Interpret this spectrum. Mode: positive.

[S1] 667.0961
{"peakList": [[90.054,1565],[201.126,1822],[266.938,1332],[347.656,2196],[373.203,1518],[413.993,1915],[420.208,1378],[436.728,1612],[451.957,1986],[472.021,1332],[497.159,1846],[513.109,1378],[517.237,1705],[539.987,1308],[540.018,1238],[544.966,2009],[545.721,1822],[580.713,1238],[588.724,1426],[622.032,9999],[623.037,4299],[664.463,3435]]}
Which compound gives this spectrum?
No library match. No confident formula. Losses from the precursor: C2H7N to 622.032. Fragments with one fitting formula: 90.054 C3H8NO2+. Retention 3.5 min.

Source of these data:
Species: Homo sapiens
MS platform: maXis
Preparation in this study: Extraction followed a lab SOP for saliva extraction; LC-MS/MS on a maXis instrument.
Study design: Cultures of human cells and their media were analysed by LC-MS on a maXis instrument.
This injection: method: maXis; material: cell culture
Project: Human cell cultures
Tags: cell cultures, media
MassIVE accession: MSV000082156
